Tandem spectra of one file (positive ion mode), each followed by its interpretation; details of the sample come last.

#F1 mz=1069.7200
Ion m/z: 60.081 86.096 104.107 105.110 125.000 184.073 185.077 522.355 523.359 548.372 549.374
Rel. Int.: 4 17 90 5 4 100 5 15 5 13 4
ion: [C3H10N+] [C5H12N+] [C5H14NO+] - - - - - - - -
Likely the lipid LPC 18:0 (C26H54NO7P, [2M+Na]+). Another ion of the same compound would help confirm this. It comes off at 5.2 min.

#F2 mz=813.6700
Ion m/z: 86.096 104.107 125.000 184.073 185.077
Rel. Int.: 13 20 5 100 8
Small ions: 104.107 C5H14NO+, 86.096 C5H12N+. Often a marker: 104.107 (choline); isomers are possible. It comes off at 5.3 min.

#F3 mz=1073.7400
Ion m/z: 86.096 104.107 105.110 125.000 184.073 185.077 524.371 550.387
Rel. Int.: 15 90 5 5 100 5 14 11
Small ions: 104.107 C5H14NO+, 86.096 C5H12N+. Often a marker: 104.107 (choline); isomers are possible. It comes off at 5.4 min.

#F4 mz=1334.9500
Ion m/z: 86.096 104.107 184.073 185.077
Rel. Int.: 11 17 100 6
Small ions: 104.107 C5H14NO+, 86.096 C5H12N+. Often a marker: 104.107 (choline); isomers are possible. It comes off at 5.4 min.

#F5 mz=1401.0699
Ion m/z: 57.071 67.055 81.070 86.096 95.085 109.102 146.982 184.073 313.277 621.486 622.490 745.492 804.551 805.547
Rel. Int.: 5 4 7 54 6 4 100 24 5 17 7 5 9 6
Small ions: 95.085 C7H11+, 86.096 C5H12N+, 81.070 C6H9+. It comes off at 5.9 min.

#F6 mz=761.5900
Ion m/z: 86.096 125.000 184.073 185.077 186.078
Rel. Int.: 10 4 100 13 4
Likely the lipid PC 34:1 (C42H82NO8P, [M+H]+). The selected precursor is its M+1 isotope peak. It comes off at 6.0 min.

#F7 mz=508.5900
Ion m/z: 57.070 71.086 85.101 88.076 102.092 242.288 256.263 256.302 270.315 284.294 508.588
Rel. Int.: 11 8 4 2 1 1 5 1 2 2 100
Small ions: 102.092 C5H12NO+, 88.076 C4H10NO+, 85.101 C6H13+, 71.086 C5H11+, 57.070 C4H9+. It comes off at 6.7 min.

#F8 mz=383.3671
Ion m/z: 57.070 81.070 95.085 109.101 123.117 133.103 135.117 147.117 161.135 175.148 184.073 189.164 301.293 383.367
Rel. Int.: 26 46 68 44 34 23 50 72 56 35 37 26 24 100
Small ions: 147.117 C11H15+, 135.117 C10H15+, 123.117 C9H15+, 109.101 C8H13+, 95.085 C7H11+, 81.070 C6H9+, 57.070 C4H9+. It comes off at 7.0 min.

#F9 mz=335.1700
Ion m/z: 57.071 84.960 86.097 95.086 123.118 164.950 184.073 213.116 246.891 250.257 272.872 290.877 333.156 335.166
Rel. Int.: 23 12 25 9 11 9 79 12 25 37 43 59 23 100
Small ions: 95.086 C7H11+, 86.097 C5H12N+, 57.071 C4H9+. It comes off at 7.8 min.

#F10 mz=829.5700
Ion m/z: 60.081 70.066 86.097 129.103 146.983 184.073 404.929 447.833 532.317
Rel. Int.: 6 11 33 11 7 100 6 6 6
Small ions: 86.097 C5H12N+, 70.066 C4H8N+, 60.081 C3H10N+. It comes off at 7.9 min.

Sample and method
Species: Homo sapiens
Acquired on: Q Exactive
Preparation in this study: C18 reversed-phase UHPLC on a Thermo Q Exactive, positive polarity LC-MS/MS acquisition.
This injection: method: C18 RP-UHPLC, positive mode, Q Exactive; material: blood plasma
Project: ONR HumanStudy
